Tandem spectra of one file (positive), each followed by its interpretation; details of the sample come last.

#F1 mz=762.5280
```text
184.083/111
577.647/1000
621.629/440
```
Tentative composition C40H77NO10P+. Much of the strong signal is not assigned to this ion. RT 3068 s.

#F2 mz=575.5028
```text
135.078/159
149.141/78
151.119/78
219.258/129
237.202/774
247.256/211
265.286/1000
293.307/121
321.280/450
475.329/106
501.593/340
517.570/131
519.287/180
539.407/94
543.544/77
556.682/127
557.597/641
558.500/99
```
Tentative composition C37H67O4+. RT 2809 s.

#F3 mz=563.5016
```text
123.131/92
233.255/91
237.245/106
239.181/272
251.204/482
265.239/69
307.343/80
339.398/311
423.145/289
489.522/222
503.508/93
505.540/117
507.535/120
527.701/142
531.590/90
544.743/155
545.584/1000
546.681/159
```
The ion is C36H67O4+. A better scan would help confirm this. RT 2925 s.

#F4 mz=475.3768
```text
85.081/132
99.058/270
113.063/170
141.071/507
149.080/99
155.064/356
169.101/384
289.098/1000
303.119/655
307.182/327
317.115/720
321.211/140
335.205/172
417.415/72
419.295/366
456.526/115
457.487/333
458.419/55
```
By mass alone: 169.101 C13H13+, 141.071 C11H9+. No confident formula. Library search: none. RT 3180 s.

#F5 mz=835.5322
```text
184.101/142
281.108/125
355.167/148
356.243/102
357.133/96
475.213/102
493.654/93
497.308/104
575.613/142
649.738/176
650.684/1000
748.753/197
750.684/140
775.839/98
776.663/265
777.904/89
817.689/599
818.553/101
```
Tentative composition C43H80O13P+. Much of the strong signal is not assigned to this ion. RT 2868 s.

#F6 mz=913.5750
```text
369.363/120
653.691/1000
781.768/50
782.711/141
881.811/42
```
The ion is C49H86O13P+. A better scan would help confirm this. Much of the strong signal is not assigned to this ion. RT 3148 s.

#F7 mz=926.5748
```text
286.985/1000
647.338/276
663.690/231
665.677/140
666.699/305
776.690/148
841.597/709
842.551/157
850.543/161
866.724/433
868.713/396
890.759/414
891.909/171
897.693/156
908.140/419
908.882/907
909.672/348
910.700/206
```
Tentative composition C49H85NO13P+. Another ion of the same compound would help confirm this. Much of the strong signal is not assigned to this ion. RT 2784 s.

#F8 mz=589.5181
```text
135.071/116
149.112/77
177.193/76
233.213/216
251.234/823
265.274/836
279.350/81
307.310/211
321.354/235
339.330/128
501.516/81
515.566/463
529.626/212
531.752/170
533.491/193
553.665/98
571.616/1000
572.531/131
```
Tentative composition C38H69O4+. RT 2972 s.

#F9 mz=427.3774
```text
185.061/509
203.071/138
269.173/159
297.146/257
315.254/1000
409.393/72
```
The ion is C26H51O4+. A better scan would help confirm this. RT 2992 s.

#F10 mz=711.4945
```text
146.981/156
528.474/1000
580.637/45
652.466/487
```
Tentative composition C38H73NaO8P+. Another ion of the same compound would help confirm this. RT 3034 s.
Assigned peaks: 146.981: C2H5NaO4P+

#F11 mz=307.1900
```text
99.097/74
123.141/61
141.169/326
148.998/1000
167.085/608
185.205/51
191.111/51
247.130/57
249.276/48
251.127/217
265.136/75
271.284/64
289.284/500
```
The ion is C18H27O4+. A better scan would help confirm this. RT 2833 s.

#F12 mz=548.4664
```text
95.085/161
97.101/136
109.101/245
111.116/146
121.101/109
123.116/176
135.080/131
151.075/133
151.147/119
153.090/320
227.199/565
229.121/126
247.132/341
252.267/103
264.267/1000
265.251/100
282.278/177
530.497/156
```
Tentative composition C34H62NO4+. RT 2997 s.
Assigned peaks: 282.278: C18H36NO+; 265.251: C18H33O+; 264.267: C18H34N+; 252.267: C17H34N+; 247.132: C15H19O3+; 229.121: C15H17O2+; 227.199: C14H27O2+; 153.090: C9H13O2+; 151.147: C11H19+; 151.075: C9H11O2+; 135.080: C9H11O+; 123.116: C9H15+; 121.101: C9H13+; 111.116: C8H15+; 109.101: C8H13+; 97.101: C7H13+; 95.085: C7H11+

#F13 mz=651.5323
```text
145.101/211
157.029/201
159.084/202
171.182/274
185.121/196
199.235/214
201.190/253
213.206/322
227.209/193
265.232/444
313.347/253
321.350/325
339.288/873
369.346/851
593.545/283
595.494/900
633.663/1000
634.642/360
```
Tentative composition C43H71O4+. A better scan would help confirm this. RT 2923 s.

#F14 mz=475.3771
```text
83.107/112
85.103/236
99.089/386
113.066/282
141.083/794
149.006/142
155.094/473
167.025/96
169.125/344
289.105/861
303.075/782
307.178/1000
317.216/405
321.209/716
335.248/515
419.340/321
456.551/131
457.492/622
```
The ion is C30H51O4+. A better scan would help confirm this. Much of the strong signal is not assigned to this ion. RT 3118 s.

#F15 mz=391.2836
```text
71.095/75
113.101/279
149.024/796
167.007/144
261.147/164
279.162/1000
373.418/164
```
Ion C24H39O4+, likely [M+H]+ of C24H38O4; structure open. Much of the strong signal is not assigned to this ion. RT 2835 s.

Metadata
Organism or sample type: Homo sapiens
Acquired on: LTQ Orbitrap Velos
Preparation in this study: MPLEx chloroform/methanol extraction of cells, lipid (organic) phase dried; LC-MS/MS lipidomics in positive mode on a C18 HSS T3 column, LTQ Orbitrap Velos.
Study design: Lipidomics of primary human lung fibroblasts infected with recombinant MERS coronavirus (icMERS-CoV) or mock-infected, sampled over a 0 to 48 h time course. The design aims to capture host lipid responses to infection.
Time: 48 h
Method: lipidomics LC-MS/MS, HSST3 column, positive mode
Material: primary lung fibroblasts
Treatment: icMERS-CoV infection
Study: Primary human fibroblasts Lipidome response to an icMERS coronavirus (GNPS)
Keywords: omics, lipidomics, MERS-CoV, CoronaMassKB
